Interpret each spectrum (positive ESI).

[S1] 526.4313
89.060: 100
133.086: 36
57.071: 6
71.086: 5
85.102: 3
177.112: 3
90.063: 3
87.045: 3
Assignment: Fragments with one fitting formula: 89.060 C4H9O2+, 71.086 C5H11+, 57.071 C4H9+. Commonly read as 89.060 (polyethylene glycol unit), though other structures fit. No confident formula. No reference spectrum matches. tR 522 s.

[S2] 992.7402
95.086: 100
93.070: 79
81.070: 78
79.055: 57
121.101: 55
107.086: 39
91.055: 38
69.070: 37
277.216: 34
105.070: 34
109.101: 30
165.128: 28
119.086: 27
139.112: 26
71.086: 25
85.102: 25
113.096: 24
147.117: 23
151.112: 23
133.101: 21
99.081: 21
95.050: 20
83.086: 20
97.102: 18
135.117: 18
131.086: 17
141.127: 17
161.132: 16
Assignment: Fragments with one fitting formula: 165.128 C11H17O+, 161.132 C12H17+, 147.117 C11H15+, 139.112 C9H15O+, 135.117 C10H15+, 133.101 C10H13+, 131.086 C10H11+, 121.101 C9H13+, 119.086 C9H11+, 113.096 C7H13O+, 109.101 C8H13+, 107.086 C8H11+, 105.070 C8H9+, 99.081 C6H11O+, 97.102 C7H13+, 95.086 C7H11+, 95.050 C6H7O+, 93.070 C7H9+, 91.055 C7H7+, 85.102 C6H13+, 83.086 C6H11+, 81.070 C6H9+, 79.055 C6H7+, 71.086 C5H11+, 69.070 C5H9+. Commonly read as 91.055 (benzyl or tropylium), though other structures fit. No confident formula. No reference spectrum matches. tR 522 s.

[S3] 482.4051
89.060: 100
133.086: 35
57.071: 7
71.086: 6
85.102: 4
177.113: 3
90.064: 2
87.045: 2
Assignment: Fragments with one fitting formula: 133.086 C6H13O3+, 89.060 C4H9O2+, 71.086 C5H11+, 57.071 C4H9+. Commonly read as 133.086 (polyethylene glycol unit), 89.060 (polyethylene glycol unit), though other structures fit. No confident formula. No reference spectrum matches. tR 523 s.

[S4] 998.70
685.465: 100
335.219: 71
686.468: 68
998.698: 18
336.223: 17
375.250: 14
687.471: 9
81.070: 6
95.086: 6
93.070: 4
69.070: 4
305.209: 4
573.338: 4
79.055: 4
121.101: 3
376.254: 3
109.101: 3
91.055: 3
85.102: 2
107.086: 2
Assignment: Fragments with one fitting formula: 95.086 C7H11+, 81.070 C6H9+. No confident formula. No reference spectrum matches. tR 524 s.

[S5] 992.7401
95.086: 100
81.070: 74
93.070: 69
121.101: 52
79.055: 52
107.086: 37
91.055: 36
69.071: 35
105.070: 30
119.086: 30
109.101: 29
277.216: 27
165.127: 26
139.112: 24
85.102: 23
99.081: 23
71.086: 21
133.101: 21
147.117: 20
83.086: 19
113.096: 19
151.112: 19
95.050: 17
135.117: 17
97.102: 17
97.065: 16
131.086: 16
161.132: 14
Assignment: Fragments with one fitting formula: 161.132 C12H17+, 147.117 C11H15+, 139.112 C9H15O+, 135.117 C10H15+, 133.101 C10H13+, 131.086 C10H11+, 121.101 C9H13+, 119.086 C9H11+, 113.096 C7H13O+, 109.101 C8H13+, 107.086 C8H11+, 105.070 C8H9+, 99.081 C6H11O+, 97.102 C7H13+, 97.065 C6H9O+, 95.086 C7H11+, 95.050 C6H7O+, 93.070 C7H9+, 91.055 C7H7+, 85.102 C6H13+, 83.086 C6H11+, 81.070 C6H9+, 79.055 C6H7+, 71.086 C5H11+, 69.071 C5H9+. Commonly read as 91.055 (benzyl or tropylium), though other structures fit. No confident formula. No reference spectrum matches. tR 525 s.

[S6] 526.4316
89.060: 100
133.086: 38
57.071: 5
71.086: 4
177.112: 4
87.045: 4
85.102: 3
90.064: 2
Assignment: Fragments with one fitting formula: 133.086 C6H13O3+, 89.060 C4H9O2+. Commonly read as 133.086 (polyethylene glycol unit), 89.060 (polyethylene glycol unit), though other structures fit. No confident formula. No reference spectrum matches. tR 525 s.

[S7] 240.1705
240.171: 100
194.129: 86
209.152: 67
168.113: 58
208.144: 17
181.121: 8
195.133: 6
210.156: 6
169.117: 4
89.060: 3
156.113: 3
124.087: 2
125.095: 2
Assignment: Fragments with one fitting formula: 168.113 C8H14N3O+. No confident formula. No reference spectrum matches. tR 525 s.

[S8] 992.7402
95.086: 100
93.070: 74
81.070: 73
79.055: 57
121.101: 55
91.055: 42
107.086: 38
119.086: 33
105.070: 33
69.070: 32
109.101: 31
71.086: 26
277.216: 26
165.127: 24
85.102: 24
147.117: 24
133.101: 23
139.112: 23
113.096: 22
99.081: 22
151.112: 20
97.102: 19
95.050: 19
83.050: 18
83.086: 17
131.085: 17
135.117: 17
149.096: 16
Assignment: Fragments with one fitting formula: 149.096 C10H13O+, 147.117 C11H15+, 135.117 C10H15+, 133.101 C10H13+, 131.085 C10H11+, 121.101 C9H13+, 119.086 C9H11+, 113.096 C7H13O+, 109.101 C8H13+, 107.086 C8H11+, 105.070 C8H9+, 99.081 C6H11O+, 97.102 C7H13+, 95.086 C7H11+, 95.050 C6H7O+, 93.070 C7H9+, 91.055 C7H7+, 85.102 C6H13+, 83.086 C6H11+, 83.050 C5H7O+, 81.070 C6H9+, 79.055 C6H7+, 71.086 C5H11+, 69.070 C5H9+. Commonly read as 91.055 (benzyl or tropylium), though other structures fit. No confident formula. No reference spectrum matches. tR 526 s.

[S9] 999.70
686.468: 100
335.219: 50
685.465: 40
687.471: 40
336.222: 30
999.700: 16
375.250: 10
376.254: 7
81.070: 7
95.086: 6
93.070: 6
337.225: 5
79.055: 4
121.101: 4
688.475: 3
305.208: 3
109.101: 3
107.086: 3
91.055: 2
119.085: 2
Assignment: Fragments with one fitting formula: 95.086 C7H11+, 93.070 C7H9+, 81.070 C6H9+. No confident formula. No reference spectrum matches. tR 526 s.

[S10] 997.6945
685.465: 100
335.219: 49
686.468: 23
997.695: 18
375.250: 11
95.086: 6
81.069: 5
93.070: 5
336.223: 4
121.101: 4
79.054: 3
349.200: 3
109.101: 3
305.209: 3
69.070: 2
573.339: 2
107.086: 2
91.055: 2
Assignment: Fragments with one fitting formula: 95.086 C7H11+, 81.069 C6H9+. No confident formula. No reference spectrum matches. tR 527 s.

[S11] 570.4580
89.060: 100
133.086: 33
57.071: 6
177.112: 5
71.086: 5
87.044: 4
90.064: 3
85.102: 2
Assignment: Fragments with one fitting formula: 89.060 C4H9O2+, 57.071 C4H9+. Commonly read as 89.060 (polyethylene glycol unit), though other structures fit. No confident formula. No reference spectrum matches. tR 528 s.

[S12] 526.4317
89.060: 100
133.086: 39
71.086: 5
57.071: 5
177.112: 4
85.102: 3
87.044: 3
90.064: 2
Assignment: Fragments with one fitting formula: 133.086 C6H13O3+, 89.060 C4H9O2+. Commonly read as 133.086 (polyethylene glycol unit), 89.060 (polyethylene glycol unit), though other structures fit. No confident formula. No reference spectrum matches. tR 529 s.

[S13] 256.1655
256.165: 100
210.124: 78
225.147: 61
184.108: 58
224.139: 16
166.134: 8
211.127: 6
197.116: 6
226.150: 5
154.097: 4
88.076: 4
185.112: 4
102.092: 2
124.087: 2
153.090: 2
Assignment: Fragments with one fitting formula: 166.134 C9H16N3+, 154.097 C7H12N3O+. No confident formula. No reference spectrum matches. tR 529 s.

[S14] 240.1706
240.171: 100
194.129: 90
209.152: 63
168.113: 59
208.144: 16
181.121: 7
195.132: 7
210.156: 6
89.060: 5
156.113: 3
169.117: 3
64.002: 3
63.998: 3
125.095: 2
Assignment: Fragments with one fitting formula: 168.113 C8H14N3O+, 89.060 C4H9O2+. No confident formula. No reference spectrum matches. tR 529 s.

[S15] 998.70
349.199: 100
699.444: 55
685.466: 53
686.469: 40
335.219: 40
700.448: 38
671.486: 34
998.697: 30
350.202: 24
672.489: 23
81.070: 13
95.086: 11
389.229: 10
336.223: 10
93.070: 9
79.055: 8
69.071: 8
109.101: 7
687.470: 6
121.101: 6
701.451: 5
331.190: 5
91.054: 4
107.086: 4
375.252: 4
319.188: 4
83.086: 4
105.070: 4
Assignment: Ion formula probably C57H98NaO12+. tR 532 s.

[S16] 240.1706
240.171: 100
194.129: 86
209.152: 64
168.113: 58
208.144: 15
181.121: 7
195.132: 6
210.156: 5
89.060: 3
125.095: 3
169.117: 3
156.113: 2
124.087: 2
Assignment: Fragments with one fitting formula: 168.113 C8H14N3O+. No confident formula. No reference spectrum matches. tR 533 s.

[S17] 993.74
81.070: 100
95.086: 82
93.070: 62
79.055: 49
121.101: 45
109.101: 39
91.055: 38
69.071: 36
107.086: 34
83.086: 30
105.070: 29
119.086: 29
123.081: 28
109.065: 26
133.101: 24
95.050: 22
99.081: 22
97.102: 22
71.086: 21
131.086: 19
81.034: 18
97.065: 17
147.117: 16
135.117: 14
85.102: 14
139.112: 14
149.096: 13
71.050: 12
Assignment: Ion formula probably C57H102NO12+. tR 533 s.

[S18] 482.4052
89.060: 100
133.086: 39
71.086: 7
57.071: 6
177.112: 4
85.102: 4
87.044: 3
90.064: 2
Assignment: Fragments with one fitting formula: 89.060 C4H9O2+, 71.086 C5H11+, 57.071 C4H9+. Commonly read as 89.060 (polyethylene glycol unit), though other structures fit. No confident formula. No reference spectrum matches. tR 537 s.

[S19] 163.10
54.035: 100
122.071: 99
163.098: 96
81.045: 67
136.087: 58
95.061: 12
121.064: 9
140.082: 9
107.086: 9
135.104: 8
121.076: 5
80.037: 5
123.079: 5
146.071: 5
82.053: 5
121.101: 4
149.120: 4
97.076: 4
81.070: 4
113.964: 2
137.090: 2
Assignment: Fragments with one fitting formula: 107.086 C8H11+, 95.061 C5H7N2+, 81.045 C4H5N2+, 54.035 C3H4N+. No confident formula. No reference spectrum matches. tR 538 s.

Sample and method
Organism or sample type: Euphorbiaceae
Acquired on: Q-Exactive Plus
Preparation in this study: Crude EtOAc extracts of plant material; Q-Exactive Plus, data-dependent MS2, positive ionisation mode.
Method: Q-Exactive Plus, ddMS2, positive mode
Material: plant crude extract
Extract: ethyl acetate
Setting: New Caledonia
Project: New Caledonian Euphorbiaceae part1
